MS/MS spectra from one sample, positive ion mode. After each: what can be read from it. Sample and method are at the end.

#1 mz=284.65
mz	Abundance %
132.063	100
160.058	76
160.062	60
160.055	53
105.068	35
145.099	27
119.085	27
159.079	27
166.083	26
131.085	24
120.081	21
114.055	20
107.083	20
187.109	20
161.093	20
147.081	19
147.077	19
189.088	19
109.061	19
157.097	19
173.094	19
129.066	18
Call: No formula scored well. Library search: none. Retention time: 14.7 min.

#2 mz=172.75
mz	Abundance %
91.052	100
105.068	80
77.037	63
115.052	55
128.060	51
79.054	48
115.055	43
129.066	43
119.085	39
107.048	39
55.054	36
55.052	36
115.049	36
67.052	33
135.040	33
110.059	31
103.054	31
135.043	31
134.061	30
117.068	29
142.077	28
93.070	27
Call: No formula scored well. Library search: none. Retention time: 14.7 min.

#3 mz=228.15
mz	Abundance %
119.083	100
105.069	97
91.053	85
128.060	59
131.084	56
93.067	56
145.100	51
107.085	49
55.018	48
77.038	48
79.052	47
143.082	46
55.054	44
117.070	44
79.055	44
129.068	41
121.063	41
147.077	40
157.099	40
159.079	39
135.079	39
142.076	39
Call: Fragments with one fitting formula: 117.070 C9H9+, 77.038 C6H5+, 55.054 C4H7+. No formula scored well. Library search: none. Retention time: 14.7 min.

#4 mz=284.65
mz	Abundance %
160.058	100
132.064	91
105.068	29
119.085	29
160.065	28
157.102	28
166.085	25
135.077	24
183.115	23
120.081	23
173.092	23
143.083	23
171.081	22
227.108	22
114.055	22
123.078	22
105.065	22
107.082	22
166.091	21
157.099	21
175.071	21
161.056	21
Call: No formula scored well. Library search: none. Retention time: 14.7 min.

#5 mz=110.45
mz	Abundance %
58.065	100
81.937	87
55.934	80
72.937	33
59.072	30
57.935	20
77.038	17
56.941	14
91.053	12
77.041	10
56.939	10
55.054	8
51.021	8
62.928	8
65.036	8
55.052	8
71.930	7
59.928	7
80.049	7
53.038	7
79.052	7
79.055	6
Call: No formula scored well. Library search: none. Retention time: 14.7 min.

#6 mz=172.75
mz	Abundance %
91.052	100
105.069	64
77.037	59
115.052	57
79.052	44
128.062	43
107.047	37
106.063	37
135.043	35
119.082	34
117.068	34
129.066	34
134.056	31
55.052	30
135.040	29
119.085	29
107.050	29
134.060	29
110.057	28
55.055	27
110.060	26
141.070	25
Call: No formula scored well. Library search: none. Retention time: 14.7 min.

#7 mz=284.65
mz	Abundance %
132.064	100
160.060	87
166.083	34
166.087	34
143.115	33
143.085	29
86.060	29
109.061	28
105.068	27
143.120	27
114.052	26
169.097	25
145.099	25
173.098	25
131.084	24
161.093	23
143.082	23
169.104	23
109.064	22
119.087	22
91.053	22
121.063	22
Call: No formula scored well. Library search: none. Retention time: 14.7 min.

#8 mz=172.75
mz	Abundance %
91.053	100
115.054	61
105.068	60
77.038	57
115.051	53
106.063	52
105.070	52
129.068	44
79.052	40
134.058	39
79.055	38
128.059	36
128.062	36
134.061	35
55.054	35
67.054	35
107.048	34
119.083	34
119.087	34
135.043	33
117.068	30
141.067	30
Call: No formula scored well. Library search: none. Retention time: 14.7 min.

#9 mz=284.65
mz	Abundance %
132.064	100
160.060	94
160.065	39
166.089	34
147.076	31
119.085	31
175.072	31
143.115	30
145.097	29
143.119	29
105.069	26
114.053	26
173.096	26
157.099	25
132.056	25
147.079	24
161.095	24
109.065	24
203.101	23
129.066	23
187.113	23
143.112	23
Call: No formula scored well. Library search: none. Retention time: 14.7 min.

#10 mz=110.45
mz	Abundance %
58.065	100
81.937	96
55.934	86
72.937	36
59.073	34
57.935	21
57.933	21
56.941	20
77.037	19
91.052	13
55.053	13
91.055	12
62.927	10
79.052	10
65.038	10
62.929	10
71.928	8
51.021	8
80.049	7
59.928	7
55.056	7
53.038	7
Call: No formula scored well. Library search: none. Retention time: 14.7 min.

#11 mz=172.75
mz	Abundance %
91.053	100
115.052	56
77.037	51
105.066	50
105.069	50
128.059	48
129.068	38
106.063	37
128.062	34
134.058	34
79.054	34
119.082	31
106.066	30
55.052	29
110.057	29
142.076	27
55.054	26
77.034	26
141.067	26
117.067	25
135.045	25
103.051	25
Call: No formula scored well. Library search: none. Retention time: 14.7 min.

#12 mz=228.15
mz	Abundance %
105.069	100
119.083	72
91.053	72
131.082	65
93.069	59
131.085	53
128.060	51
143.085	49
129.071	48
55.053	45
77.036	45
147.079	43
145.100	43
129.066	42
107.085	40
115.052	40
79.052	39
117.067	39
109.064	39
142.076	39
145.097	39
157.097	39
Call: No formula scored well. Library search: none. Retention time: 14.7 min.

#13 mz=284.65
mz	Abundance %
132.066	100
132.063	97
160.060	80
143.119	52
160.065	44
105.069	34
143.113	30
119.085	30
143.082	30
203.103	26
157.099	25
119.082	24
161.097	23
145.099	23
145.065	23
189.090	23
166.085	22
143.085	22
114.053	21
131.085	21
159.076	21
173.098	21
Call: No formula scored well. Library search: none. Retention time: 14.7 min.

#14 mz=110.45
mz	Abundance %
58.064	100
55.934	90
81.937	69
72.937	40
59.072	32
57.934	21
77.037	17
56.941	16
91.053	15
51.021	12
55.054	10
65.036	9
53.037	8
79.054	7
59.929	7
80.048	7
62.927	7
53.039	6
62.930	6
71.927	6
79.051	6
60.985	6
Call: No formula scored well. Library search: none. Retention time: 14.8 min.

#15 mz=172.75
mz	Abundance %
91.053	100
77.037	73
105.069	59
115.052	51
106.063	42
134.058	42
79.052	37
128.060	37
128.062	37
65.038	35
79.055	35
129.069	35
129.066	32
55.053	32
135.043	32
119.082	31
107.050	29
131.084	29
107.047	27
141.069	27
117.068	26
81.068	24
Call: No formula scored well. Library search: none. Retention time: 14.8 min.

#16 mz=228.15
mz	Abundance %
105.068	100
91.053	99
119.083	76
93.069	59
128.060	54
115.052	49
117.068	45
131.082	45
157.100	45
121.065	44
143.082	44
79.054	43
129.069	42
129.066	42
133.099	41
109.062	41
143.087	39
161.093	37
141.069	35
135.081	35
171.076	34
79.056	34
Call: No formula scored well. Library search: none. Retention time: 14.8 min.

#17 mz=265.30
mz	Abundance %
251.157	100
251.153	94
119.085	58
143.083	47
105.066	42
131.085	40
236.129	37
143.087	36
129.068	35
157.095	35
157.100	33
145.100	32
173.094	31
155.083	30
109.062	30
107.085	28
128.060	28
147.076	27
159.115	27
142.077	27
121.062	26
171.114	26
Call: No formula scored well. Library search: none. Retention time: 14.8 min.

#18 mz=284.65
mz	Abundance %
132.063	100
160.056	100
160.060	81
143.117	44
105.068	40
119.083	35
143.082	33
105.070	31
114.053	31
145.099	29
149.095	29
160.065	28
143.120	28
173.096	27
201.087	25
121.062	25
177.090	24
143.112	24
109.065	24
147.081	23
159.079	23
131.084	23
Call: No formula scored well. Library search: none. Retention time: 14.8 min.

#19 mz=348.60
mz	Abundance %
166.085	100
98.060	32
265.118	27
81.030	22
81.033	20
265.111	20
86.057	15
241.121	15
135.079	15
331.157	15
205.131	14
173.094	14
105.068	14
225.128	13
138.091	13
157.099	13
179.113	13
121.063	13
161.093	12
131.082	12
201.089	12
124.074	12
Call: Fragments with one fitting formula: 138.091 C8H12NO+. No formula scored well. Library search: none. Retention time: 14.8 min.

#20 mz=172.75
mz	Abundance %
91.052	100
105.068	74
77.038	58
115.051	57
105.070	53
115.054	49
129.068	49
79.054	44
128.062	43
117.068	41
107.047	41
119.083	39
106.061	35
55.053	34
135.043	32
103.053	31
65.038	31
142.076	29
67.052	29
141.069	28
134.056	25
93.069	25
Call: No formula scored well. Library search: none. Retention time: 14.8 min.

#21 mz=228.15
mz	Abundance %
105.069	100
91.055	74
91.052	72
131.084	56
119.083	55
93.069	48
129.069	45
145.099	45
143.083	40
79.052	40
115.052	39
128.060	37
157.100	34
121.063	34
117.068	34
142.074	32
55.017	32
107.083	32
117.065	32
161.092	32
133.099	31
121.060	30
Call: No formula scored well. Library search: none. Retention time: 14.8 min.

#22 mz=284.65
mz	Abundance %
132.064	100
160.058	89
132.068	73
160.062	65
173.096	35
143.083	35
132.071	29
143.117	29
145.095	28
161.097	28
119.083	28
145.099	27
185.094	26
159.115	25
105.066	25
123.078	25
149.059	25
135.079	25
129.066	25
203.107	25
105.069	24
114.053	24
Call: No formula scored well. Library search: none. Retention time: 14.8 min.

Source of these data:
Species named by the depositors: Water
Run details: method: in-house method, reversed-phase LC-HRMS; material: drinking water passive sampler extract
Keywords: Network
